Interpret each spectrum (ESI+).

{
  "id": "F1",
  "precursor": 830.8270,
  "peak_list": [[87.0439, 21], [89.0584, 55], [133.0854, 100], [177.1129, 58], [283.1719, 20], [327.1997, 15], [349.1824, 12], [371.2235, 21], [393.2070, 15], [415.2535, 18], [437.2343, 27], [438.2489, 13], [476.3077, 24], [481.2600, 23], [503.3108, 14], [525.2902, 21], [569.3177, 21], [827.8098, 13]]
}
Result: Low-mass fragments fit 87.0439 C4H7O2+. Formula: undetermined. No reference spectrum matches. It comes off at 3.7 min.

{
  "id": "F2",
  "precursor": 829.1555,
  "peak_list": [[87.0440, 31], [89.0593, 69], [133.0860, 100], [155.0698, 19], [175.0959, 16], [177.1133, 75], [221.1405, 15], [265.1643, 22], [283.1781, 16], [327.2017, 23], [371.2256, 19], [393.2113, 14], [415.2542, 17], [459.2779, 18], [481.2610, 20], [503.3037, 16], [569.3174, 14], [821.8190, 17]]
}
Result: Low-mass fragments fit 133.0860 C6H13O3+, 89.0593 C4H9O2+, 87.0440 C4H7O2+. Possible markers: 133.0860 (polyethylene glycol unit), 89.0593 (polyethylene glycol unit). Formula: undetermined. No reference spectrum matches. It comes off at 3.8 min.

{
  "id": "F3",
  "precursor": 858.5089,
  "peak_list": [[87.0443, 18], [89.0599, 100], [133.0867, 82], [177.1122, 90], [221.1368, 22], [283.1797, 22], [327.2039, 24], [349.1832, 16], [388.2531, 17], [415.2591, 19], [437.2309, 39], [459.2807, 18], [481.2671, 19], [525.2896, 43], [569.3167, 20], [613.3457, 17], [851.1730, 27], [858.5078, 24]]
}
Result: Low-mass fragments fit 133.0867 C6H13O3+, 89.0599 C4H9O2+, 87.0443 C4H7O2+. Possible markers: 133.0867 (polyethylene glycol unit), 89.0599 (polyethylene glycol unit). Formula: undetermined. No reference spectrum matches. It comes off at 3.8 min.

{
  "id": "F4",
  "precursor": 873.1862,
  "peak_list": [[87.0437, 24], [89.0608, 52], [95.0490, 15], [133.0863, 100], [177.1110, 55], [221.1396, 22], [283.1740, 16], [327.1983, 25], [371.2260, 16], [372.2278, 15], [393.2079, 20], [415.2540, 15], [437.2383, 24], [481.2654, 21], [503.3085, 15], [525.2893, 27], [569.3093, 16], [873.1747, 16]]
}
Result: Low-mass fragments fit 133.0863 C6H13O3+, 87.0437 C4H7O2+. Possible markers: 133.0863 (polyethylene glycol unit). Formula: undetermined. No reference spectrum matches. It comes off at 3.8 min.

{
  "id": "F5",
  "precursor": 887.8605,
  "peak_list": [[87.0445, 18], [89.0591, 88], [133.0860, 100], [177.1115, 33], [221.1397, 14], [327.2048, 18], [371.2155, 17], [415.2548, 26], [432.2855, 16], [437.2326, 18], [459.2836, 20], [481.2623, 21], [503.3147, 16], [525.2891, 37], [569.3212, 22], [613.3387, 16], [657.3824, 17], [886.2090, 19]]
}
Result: Low-mass fragments fit 133.0860 C6H13O3+, 89.0591 C4H9O2+, 87.0445 C4H7O2+. Possible markers: 133.0860 (polyethylene glycol unit), 89.0591 (polyethylene glycol unit). Formula: undetermined. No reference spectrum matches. It comes off at 3.8 min.

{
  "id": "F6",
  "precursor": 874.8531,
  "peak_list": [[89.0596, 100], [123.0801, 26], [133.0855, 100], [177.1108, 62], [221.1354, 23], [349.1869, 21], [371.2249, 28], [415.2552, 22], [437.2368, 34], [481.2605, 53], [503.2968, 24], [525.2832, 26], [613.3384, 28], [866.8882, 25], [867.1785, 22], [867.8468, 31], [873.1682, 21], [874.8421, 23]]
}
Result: Low-mass fragments fit 89.0596 C4H9O2+. Possible markers: 89.0596 (polyethylene glycol unit). Formula: undetermined. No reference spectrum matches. It comes off at 3.8 min.

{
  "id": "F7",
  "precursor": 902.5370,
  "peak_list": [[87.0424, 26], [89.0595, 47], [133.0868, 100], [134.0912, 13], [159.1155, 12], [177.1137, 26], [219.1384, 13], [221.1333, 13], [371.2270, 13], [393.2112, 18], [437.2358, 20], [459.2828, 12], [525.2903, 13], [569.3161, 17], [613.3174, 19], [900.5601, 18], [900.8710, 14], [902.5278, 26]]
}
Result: Low-mass fragments fit 89.0595 C4H9O2+. Possible markers: 89.0595 (polyethylene glycol unit). Formula: undetermined. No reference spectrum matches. It comes off at 3.8 min.

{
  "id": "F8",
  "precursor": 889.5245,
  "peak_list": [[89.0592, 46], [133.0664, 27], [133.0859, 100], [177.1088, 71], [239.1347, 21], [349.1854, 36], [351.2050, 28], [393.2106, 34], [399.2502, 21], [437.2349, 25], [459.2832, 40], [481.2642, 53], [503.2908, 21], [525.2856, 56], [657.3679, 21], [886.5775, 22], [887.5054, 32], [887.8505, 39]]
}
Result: Low-mass fragments fit 133.0859 C6H13O3+, 89.0592 C4H9O2+. Possible markers: 133.0859 (polyethylene glycol unit), 89.0592 (polyethylene glycol unit). Formula: undetermined. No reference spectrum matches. It comes off at 3.8 min.

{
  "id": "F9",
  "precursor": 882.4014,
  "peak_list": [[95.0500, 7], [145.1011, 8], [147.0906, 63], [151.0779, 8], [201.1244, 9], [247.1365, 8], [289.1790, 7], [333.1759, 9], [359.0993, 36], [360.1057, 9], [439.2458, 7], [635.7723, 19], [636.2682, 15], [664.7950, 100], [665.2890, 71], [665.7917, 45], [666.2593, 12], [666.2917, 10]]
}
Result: Low-mass fragments fit 147.0906 C9H11N2+, 145.1011 C11H13+, 95.0500 C6H7O+. Formula: undetermined. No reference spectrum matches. It comes off at 4.0 min.

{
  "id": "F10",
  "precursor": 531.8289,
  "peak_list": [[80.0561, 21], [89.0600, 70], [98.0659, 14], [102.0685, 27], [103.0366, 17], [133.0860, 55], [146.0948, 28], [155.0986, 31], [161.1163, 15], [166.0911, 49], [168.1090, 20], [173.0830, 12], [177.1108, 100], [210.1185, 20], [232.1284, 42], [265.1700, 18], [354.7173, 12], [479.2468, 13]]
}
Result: Low-mass fragments fit 133.0860 C6H13O3+, 89.0600 C4H9O2+. Possible markers: 133.0860 (polyethylene glycol unit), 89.0600 (polyethylene glycol unit). Formula: undetermined. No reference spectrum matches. It comes off at 4.0 min.

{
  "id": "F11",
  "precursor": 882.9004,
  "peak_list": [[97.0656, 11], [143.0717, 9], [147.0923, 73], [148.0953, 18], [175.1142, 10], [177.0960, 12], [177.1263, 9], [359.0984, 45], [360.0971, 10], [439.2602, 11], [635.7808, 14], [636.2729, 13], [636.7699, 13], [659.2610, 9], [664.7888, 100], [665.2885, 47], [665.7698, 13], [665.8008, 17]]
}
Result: Low-mass fragments fit 97.0656 C6H9O+. Formula: undetermined. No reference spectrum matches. It comes off at 4.0 min.

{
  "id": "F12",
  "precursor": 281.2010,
  "peak_list": [[86.0963, 71, "C5H12N+"], [105.0350, 3], [135.1039, 3], [139.0724, 3], [165.0006, 3], [192.0745, 4], [193.0850, 2], [208.1108, 16, "C15H14N+ (C4H11N lost)"], [209.1154, 4], [235.1391, 3], [240.0762, 3], [240.1601, 3], [248.0251, 3], [275.1167, 3], [277.0461, 3], [281.2018, 100, "C19H25N2+ precursor"]]
}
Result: [M+H]+ of C19H24N2; best candidate, uncertain: imipramine, CN(C)CCCN1c2ccccc2CCc2ccccc21. (p = 0.57). It comes off at 4.1 min.
Chance of each structure for C19H24N2 [M+H]+: imipramine, CN(C)CCCN1c2ccccc2CCc2ccccc21 (0.57) | Propazepine, CN(C)CCCN1Cc2ccccc2Cc2ccccc21 (0.08) | CNCC(C)CN1c2ccccc2CCc2ccccc21 (0.06) | none of these (0.29)

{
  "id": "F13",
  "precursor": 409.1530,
  "peak_list": [[80.9475, 16], [147.0830, 10], [206.0355, 11, "C11H9ClNO+"], [220.0506, 18, "C12H11ClNO+"], [221.0509, 11], [226.1138, 10], [238.0621, 100, "C12H13ClNO2+"], [240.0617, 19, "C8H15ClNO5+"], [252.1075, 9], [288.0490, 9], [294.0893, 48, "C15H17ClNO3+"], [296.0861, 19], [320.0719, 14], [334.0815, 14, "C17H17ClNO4+ (C3H9NO lost)"], [353.1756, 9], [377.1270, 26, "C19H22ClN2O4+ (CH4O lost)"], [379.1246, 10], [391.2742, 9]]
}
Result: [M+H]+ of C20H25ClN2O5; best candidate, uncertain: amlodipine, CCOC(=O)C1=C(COCCN)NC(C)=C(C(=O)OC)C1c1ccccc1Cl. (p = 0.61). It comes off at 4.1 min.
Chance of each structure for C20H25ClN2O5 [M+H]+: amlodipine, CCOC(=O)C1=C(COCCN)NC(C)=C(C(=O)OC)C1c1ccccc1Cl (0.79) | none of these (0.21)

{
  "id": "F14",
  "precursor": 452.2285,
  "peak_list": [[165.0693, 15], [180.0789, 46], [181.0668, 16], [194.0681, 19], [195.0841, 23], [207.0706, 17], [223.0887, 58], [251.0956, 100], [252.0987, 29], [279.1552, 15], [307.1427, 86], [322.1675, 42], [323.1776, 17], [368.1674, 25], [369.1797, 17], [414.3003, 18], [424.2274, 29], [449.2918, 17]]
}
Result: Ion formula probably C24H30N5O4+. This scan alone may not settle the call. It comes off at 4.5 min.

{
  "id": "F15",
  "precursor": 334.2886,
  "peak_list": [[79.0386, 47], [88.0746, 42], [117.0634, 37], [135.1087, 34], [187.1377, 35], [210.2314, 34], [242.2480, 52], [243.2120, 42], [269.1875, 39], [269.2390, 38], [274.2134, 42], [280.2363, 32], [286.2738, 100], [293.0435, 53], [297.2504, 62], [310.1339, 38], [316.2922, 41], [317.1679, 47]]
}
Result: Low-mass fragments fit 88.0746 C4H10NO+, 79.0386 C2H7O3+. Formula: undetermined. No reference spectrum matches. It comes off at 5.1 min.

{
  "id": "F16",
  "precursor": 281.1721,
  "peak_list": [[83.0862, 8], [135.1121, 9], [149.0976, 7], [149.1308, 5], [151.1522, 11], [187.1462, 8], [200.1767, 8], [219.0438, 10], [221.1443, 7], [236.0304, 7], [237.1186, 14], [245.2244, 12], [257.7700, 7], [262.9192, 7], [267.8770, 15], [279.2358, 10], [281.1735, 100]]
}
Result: Ion formula probably C14H26NaO4+. This scan alone may not settle the call. It comes off at 5.5 min.

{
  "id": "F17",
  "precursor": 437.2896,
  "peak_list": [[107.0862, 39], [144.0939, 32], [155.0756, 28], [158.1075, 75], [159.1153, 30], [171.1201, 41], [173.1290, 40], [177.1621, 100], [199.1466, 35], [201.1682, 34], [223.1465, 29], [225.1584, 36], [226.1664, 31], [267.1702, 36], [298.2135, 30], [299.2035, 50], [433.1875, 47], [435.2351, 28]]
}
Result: Composition C25H41O6+; not identified further. Much of the strong signal is not assigned to this ion. It comes off at 6.0 min.

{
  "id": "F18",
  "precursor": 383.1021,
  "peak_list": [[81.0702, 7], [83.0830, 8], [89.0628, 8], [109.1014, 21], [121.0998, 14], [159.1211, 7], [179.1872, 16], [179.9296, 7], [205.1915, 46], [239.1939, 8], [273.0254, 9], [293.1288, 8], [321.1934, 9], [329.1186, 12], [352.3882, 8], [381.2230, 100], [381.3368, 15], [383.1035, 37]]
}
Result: Composition C20H21ClNaO4+; not identified further. Another ion of the same compound would help confirm this. Much of the strong signal is not assigned to this ion. It comes off at 6.6 min.

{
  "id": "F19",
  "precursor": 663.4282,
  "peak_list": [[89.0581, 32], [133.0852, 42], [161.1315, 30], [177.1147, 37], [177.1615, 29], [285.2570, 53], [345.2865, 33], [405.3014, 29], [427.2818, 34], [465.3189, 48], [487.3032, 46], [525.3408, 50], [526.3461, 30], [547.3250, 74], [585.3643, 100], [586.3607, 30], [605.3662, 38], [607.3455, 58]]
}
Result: Low-mass fragments fit 161.1315 C12H17+. Formula: undetermined. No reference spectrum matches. It comes off at 6.8 min.

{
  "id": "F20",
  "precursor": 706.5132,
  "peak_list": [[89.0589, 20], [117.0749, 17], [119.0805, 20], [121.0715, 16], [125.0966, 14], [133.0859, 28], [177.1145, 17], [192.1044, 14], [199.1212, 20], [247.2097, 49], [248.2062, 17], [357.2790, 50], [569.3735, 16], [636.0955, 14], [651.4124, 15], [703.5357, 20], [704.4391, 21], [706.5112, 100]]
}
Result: Low-mass fragments fit 125.0966 C8H13O+, 119.0805 C4H11N2O2+, 89.0589 C4H9O2+. Possible markers: 89.0589 (polyethylene glycol unit). Formula: undetermined. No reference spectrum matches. It comes off at 6.8 min.

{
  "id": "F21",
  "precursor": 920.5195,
  "peak_list": [[145.1024, 56], [199.1483, 55, "C15H19+"], [225.1583, 42], [423.3149, 51, "C28H41NO2+•"], [543.3630, 41], [625.3687, 71], [663.4217, 42, "C33H61NO12+•"], [683.4109, 54], [685.3939, 63], [745.4153, 100, "C34H65O17+"], [805.4485, 58, "C39H67NO16+•"], [842.4966, 41, "C44H74O15+•"], [843.4802, 67, "C39H73NO18+•"], [863.4830, 64, "C42H73NO17+•"], [865.4664, 81, "C41H71NO18+•"], [866.4680, 47, "C41H72NO18+ (C4H6 lost)"], [918.5473, 44], [920.5248, 82, "C45H78NO18+ precursor"]]
}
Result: Ion formula probably C45H78NO18+. Another ion of the same compound would help confirm this. (p = 0.74). It comes off at 6.8 min.

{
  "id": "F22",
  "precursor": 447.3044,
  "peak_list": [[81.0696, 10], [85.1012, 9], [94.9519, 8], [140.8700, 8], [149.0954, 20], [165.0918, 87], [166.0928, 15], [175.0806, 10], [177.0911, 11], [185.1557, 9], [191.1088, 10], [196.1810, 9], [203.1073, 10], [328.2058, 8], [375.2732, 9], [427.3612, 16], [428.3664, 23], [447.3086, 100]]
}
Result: Low-mass fragments fit 85.1012 C6H13+, 81.0696 C6H9+. Formula: undetermined. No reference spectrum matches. It comes off at 7.0 min.

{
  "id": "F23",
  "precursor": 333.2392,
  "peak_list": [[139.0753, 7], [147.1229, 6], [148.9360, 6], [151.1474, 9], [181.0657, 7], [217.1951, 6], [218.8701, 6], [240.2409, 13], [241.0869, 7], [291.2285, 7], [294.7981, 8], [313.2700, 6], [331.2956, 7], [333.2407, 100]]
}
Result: Composition C19H34NaO3+; not identified further. Another ion of the same compound would help confirm this. It comes off at 7.2 min.

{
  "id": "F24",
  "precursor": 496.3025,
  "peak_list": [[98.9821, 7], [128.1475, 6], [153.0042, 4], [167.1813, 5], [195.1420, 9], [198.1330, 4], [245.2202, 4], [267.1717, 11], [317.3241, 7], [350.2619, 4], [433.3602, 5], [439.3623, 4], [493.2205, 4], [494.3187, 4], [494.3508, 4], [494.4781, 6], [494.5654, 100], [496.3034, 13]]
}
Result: Ion formula probably C28H43NNaO5+. Another ion of the same compound would help confirm this. It comes off at 8.4 min.

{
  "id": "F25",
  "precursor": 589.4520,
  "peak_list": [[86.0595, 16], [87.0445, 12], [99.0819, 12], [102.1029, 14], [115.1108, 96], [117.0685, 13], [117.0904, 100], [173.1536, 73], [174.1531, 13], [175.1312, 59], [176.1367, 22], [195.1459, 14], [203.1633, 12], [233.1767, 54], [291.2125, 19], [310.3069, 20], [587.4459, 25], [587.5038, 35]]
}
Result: Low-mass fragments fit 173.1536 C10H21O2+, 102.1029 C4H12N3+, 87.0445 C4H7O2+, 86.0595 C4H8NO+. Formula: undetermined. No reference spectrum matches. It comes off at 8.8 min.

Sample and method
Organism: Homo sapiens
Instrument: maXis
Study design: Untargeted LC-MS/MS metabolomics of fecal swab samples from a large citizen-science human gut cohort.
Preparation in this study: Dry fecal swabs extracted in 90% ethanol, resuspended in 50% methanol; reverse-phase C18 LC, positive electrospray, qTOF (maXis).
Material: feces
Clinical group: unhealthy (not otherwise specified)
Extract: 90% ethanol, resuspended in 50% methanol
Title: AmericanGut3K dataset
MassIVE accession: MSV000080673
